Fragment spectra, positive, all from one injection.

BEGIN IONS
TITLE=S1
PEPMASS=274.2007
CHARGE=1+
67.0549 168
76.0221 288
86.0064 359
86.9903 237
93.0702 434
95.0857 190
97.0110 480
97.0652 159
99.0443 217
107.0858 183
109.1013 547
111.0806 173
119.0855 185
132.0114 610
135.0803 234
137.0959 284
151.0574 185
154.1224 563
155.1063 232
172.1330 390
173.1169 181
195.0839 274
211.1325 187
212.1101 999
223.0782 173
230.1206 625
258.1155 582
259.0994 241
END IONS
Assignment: Tentative composition C14H28NO4+. A better scan would help confirm this. Much of the strong signal is not assigned to this ion. Elutes at 2.7 min.

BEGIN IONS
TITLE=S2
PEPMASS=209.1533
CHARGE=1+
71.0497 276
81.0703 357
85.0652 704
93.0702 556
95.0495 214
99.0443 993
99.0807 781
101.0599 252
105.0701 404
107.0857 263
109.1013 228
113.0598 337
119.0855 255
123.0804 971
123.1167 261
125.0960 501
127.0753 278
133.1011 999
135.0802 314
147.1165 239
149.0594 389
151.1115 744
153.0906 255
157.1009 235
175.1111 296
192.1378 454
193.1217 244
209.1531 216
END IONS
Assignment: C13H21O2+; most likely C13H20O2 as [M+H]+. No structure assigned. Estimated probability 0.77. Elutes at 2.7 min.
Annotated peaks: 71.0497: C4H7O+; 81.0703: C6H9+; 85.0652: C5H9O+; 93.0702: C7H9+; 95.0495: C6H7O+; 99.0443: C5H7O2+; 99.0807: C6H11O+; 101.0599: C5H9O2+; 105.0701: C8H9+; 107.0857: C8H11+; 109.1013: C8H13+; 113.0598: C6H9O2+; 119.0855: C9H11+; 123.0804: C8H11O+; 123.1167: C9H15+; 125.0960: C8H13O+; 127.0753: C7H11O2+; 133.1011: C10H13+; 135.0802: C9H11O+; 147.1165: C11H15+; 151.1115: C10H15O+; 153.0906: C9H13O2+; 157.1009: C12H13+; 175.1111: C12H15O+; 193.1217: C12H17O2+; 209.1531: C13H21O2+ precursor
Structure candidates for C13H20O2 [M+H]+, most likely first: CC(=O)C=CC12OC1(C)CCCC2(C)C, p=13%; hydroxy-beta-ionone, CC(=O)C=CC1=C(C)CC(O)CC1(C)C, p=5%; not listed, p=82%

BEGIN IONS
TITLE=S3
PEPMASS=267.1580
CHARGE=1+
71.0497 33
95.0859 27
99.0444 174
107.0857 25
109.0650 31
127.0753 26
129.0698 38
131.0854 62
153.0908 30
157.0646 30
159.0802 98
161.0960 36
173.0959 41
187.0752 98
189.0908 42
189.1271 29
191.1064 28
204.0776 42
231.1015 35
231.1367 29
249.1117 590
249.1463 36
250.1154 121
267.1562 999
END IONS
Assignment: Fragments with one fitting formula: 131.0854 C10H11+, 109.0650 C7H9O+, 99.0444 C5H7O2+. Elutes at 2.8 min.

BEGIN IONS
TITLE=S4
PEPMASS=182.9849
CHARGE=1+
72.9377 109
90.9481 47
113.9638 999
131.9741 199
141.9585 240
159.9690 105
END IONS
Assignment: Likely inorganic or metal-containing ion. Estimated probability 0.80. Elutes at 2.7 min.

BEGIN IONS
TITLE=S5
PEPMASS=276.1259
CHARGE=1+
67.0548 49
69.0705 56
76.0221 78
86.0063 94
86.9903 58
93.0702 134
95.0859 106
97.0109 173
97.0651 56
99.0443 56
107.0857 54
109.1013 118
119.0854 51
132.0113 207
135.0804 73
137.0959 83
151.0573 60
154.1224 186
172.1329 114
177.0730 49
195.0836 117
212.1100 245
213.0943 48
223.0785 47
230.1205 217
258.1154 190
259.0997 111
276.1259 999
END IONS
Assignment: [M+H]+ of C12H21NO4S; best candidate, uncertain: 2-(7-carboxyheptyl)-1,3-thiazolidine-4-carboxylic acid, O=C(O)CCCCCCCC1NC(C(=O)O)CS1. Class: Carboxylic acids and derivatives. Estimated probability 0.68. Elutes at 2.7 min.
Annotated peaks: 67.0548: C5H7+; 69.0705: C5H9+; 76.0221: C2H6NS+; 86.0063: C3H4NS+; 86.9903: C3H3OS+; 93.0702: C7H9+; 95.0859: C7H11+; 97.0109: C5H5S+; 97.0651: C6H9O+; 99.0443: C5H7O2+; 107.0857: C8H11+; 109.1013: C8H13+; 119.0854: C9H11+; 132.0113: C4H6NO2S+; 135.0804: C9H11O+; 137.0959: C9H13O+; 151.0573: C9H11S+; 154.1224: C9H16NO+; 172.1329: C9H18NO2+; 177.0730: C11H13S+; 195.0836: C11H15OS+; 212.1100: C11H18NOS+; 213.0943: C11H17O2S+; 223.0785: C12H15O2S+; 230.1205: C11H20NO2S+; 258.1154: C12H20NO3S+; 259.0997: C12H19O4S+; 276.1259: C12H22NO4S+ precursor
Structure candidates for C12H21NO4S [M+H]+, most likely first: 2-(7-carboxyheptyl)-1,3-thiazolidine-4-carboxylic acid, O=C(O)CCCCCCCC1NC(C(=O)O)CS1, p=68%; not listed, p=32%

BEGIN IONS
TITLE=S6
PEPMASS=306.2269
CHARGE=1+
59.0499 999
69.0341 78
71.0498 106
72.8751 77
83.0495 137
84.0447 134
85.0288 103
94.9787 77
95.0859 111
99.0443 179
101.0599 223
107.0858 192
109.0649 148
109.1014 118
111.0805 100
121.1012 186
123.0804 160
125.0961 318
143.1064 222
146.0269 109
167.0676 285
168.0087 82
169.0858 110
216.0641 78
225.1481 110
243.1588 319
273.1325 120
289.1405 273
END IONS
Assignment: C15H32NO5+; most likely C15H28O5 as [M+NH4]+. No structure assigned. Estimated probability 0.71. Elutes at 2.8 min.
Annotated peaks: 59.0499: C3H7O+; 69.0341: C4H5O+; 71.0498: C4H7O+; 83.0495: C5H7O+; 85.0288: C4H5O2+; 95.0859: C7H11+; 99.0443: C5H7O2+; 101.0599: C5H9O2+; 107.0858: C8H11+; 109.0649: C7H9O+; 109.1014: C8H13+; 111.0805: C7H11O+; 121.1012: C9H13+; 123.0804: C8H11O+; 125.0961: C8H13O+; 143.1064: C8H15O2+; 225.1481: C13H21O3+; 243.1588: C13H23O4+

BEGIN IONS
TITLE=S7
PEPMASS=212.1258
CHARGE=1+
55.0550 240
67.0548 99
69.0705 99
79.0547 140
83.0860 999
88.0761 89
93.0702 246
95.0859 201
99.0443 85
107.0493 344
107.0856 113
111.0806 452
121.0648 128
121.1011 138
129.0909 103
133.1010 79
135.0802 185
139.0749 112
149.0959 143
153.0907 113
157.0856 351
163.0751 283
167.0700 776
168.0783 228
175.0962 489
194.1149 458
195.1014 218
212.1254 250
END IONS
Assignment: Precursor loses H2O to 194.1149. Fragments with one fitting formula: 129.0909 C7H13O2+, 88.0761 C4H10NO+, 83.0860 C6H11+. Elutes at 2.6 min.

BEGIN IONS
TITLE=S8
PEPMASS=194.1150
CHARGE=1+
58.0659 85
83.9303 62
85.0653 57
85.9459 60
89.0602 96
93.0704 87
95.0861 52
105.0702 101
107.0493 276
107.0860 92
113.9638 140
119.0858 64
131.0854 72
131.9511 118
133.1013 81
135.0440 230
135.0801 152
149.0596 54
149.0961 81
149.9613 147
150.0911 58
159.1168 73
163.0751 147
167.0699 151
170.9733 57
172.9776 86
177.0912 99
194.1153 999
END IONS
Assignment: Fragments with one fitting formula: 150.0911 C9H12NO+, 89.0602 C4H9O2+, 85.0653 C5H9O+. Commonly read as 89.0602 (polyethylene glycol unit), though other structures fit. Elutes at 2.6 min.

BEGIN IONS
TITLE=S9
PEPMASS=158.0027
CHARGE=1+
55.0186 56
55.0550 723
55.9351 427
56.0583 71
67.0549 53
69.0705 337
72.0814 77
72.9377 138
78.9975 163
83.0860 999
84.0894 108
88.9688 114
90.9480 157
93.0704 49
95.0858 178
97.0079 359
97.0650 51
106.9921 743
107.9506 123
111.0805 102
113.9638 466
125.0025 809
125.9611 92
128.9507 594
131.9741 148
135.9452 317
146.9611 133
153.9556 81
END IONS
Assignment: Unassigned. Elutes at 2.7 min.

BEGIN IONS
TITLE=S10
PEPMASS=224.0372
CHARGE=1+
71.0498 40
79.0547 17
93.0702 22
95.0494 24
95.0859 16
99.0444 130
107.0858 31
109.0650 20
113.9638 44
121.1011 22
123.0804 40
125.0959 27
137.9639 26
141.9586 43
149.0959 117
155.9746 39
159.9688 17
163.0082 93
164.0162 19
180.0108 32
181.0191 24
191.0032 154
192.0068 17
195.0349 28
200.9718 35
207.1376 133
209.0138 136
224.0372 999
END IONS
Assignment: C10H10NO3S+; most likely C10H9NO3S as [M+H]+. No structure assigned. Estimated probability 0.84. Elutes at 2.7 min.
Annotated peaks: 71.0498: C4H7O+; 79.0547: C6H7+; 93.0702: C7H9+; 95.0494: C6H7O+; 99.0444: C5H7O2+; 109.0650: C7H9O+; 113.9638: C3NO2S+; 141.9586: C4NO3S+; 163.0082: C8H5NOS+•; 164.0162: C8H6NOS+; 180.0108: C8H6NO2S+; 181.0191: C8H7NO2S+•; 191.0032: C9H5NO2S+•; 195.0349: C9H9NO2S+•; 209.0138: C9H7NO3S+•; 224.0372: C10H10NO3S+ precursor

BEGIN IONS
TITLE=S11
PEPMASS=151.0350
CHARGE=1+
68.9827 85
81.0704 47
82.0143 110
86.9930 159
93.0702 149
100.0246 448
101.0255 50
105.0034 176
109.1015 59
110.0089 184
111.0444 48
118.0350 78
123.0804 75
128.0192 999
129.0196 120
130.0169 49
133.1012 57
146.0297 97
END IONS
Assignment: Probably not a sample metabolite as such: magnesium adduct ion, MgC5H7N2O2+. Estimated probability 0.79. Elutes at 2.6 min.

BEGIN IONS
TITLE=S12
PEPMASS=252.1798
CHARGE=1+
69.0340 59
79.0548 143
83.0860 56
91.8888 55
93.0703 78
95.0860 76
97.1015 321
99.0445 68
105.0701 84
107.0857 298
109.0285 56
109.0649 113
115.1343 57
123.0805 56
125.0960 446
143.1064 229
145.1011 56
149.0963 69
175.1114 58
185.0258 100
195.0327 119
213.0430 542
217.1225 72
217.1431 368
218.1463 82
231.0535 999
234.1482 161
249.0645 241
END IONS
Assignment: C11H26NO5+; most likely C11H22O5 as [M+NH4]+. No structure assigned. Elutes at 2.6 min.

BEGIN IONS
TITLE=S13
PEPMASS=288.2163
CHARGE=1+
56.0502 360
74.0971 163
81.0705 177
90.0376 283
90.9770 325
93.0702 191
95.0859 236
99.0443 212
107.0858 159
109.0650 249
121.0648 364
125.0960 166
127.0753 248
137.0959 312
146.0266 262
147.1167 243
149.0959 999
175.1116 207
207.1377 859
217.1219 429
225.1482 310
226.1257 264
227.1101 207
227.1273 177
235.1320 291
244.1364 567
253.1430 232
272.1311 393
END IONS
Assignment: Tentative composition C15H30NO4+. Estimated probability 0.70. Elutes at 2.7 min.
Annotated peaks: 81.0705: C6H9+; 93.0702: C7H9+; 95.0859: C7H11+; 99.0443: C5H7O2+; 107.0858: C8H11+; 109.0650: C7H9O+; 121.0648: C8H9O+; 125.0960: C8H13O+; 127.0753: C7H11O2+; 137.0959: C9H13O+; 147.1167: C11H15+; 149.0959: C10H13O+; 175.1116: C12H15O+; 207.1377: C13H19O2+; 225.1482: C13H21O3+

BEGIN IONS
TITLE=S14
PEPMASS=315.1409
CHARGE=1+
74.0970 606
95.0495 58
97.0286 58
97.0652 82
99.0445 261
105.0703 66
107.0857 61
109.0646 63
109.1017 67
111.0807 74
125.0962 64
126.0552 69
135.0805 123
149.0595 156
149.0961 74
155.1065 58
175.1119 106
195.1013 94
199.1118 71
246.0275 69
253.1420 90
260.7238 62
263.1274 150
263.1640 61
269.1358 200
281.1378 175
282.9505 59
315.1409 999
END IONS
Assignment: Composition C13H24NaO7+; not identified further. Another ion of the same compound would help confirm this. Estimated probability 0.96. Elutes at 2.8 min.
Annotated peaks: 95.0495: C6H7O+; 97.0286: C5H5O2+; 97.0652: C6H9O+; 99.0445: C5H7O2+; 105.0703: C8H9+; 107.0857: C8H11+; 109.0646: C7H9O+; 109.1017: C8H13+; 111.0807: C7H11O+; 125.0962: C8H13O+; 135.0805: C9H11O+; 149.0595: C9H9O2+; 149.0961: C10H13O+; 155.1065: C9H15O2+; 175.1119: C12H15O+; 195.1013: C11H15O3+; 253.1420: C12H22NaO4+; 269.1358: C12H22NaO5+; 315.1409: C13H24NaO7+ precursor

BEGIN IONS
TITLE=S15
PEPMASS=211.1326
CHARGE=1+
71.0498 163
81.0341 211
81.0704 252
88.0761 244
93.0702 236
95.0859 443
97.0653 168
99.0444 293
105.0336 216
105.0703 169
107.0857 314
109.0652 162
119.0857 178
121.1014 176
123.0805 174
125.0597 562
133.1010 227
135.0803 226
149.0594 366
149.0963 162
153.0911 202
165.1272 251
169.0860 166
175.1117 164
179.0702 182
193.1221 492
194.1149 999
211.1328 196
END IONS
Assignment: C12H19O3+; most likely C12H18O3 as [M+H]+. No structure assigned. Estimated probability 0.73. Elutes at 2.7 min.
Annotated peaks: 71.0498: C4H7O+; 81.0341: C5H5O+; 81.0704: C6H9+; 93.0702: C7H9+; 95.0859: C7H11+; 97.0653: C6H9O+; 99.0444: C5H7O2+; 105.0336: C7H5O+; 105.0703: C8H9+; 107.0857: C8H11+; 109.0652: C7H9O+; 119.0857: C9H11+; 121.1014: C9H13+; 123.0805: C8H11O+; 125.0597: C7H9O2+; 133.1010: C10H13+; 135.0803: C9H11O+; 149.0594: C9H9O2+; 149.0963: C10H13O+; 153.0911: C9H13O2+; 165.1272: C11H17O+; 169.0860: C9H13O3+; 175.1117: C12H15O+; 193.1221: C12H17O2+; 211.1328: C12H19O3+ precursor

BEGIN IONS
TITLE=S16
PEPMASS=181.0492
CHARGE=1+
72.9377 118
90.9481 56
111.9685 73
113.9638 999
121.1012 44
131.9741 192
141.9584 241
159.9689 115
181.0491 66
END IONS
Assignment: Composition C9H9O4+; not identified further. A better scan would help confirm this. Much of the strong signal is not assigned to this ion. Elutes at 2.7 min.

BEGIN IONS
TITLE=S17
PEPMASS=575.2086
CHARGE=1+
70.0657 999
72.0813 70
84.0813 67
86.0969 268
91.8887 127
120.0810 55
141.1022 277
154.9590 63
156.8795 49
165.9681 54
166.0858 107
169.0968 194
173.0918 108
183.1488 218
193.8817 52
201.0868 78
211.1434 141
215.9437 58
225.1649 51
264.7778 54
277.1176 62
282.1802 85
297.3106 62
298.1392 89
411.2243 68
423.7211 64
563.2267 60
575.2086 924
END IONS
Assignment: Fragments with one fitting formula: 173.0918 C7H13N2O3+, 169.0968 C8H13N2O2+, 141.1022 C7H13N2O+, 120.0810 C8H10N+, 86.0969 C5H12N+, 84.0813 C5H10N+, 72.0813 C4H10N+. Commonly read as 86.0969 (leucine or isoleucine immonium), though other structures fit. Elutes at 2.8 min.

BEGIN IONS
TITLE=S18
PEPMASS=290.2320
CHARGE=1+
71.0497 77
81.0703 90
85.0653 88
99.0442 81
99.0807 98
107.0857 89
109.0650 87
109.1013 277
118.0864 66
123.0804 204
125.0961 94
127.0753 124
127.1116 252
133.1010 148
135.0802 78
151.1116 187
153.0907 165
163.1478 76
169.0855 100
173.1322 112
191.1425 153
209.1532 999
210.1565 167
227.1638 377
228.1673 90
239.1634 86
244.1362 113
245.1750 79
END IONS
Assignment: C15H32NO4+; most likely C15H28O4 as [M+NH4]+. No structure assigned. Estimated probability 0.82. Elutes at 2.7 min.
Annotated peaks: 71.0497: C4H7O+; 81.0703: C6H9+; 85.0653: C5H9O+; 99.0442: C5H7O2+; 99.0807: C6H11O+; 107.0857: C8H11+; 109.0650: C7H9O+; 109.1013: C8H13+; 123.0804: C8H11O+; 125.0961: C8H13O+; 127.0753: C7H11O2+; 127.1116: C8H15O+; 133.1010: C10H13+; 135.0802: C9H11O+; 151.1116: C10H15O+; 153.0907: C9H13O2+; 163.1478: C12H19+; 173.1322: C13H17+; 191.1425: C13H19O+; 209.1532: C13H21O2+; 227.1638: C13H23O3+; 245.1750: C13H25O4+

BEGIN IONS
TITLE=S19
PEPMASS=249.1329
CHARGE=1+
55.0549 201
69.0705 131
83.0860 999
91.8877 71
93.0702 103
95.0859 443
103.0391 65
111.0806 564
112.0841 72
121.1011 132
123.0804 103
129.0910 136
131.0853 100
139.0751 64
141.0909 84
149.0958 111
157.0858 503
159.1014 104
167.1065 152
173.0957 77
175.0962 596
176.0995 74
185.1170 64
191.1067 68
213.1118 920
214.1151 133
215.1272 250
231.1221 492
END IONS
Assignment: Tentatively the lipid MG 8:1;O2 (C11H20O6, [M+H]+). Estimated probability 0.55. Elutes at 2.6 min.
Annotated peaks: 55.0549: C4H7+; 69.0705: C5H9+; 83.0860: C6H11+; 93.0702: C7H9+; 95.0859: C7H11+; 103.0391: C4H7O3+; 111.0806: C7H11O+; 121.1011: C9H13+; 123.0804: C8H11O+; 129.0910: C7H13O2+; 131.0853: C10H11+; 139.0751: C8H11O2+; 141.0909: C8H13O2+; 149.0958: C10H13O+; 157.0858: C8H13O3+; 159.1014: C8H15O3+; 167.1065: C10H15O2+; 175.0962: C8H15O4+; 185.1170: C10H17O3+; 213.1118: C11H17O4+; 231.1221: C11H19O5+

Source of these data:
Species: Homo sapiens
Mass spectrometer: Q Exactive
Study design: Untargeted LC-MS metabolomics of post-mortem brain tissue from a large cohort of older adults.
This injection: material: brain tissue
Project: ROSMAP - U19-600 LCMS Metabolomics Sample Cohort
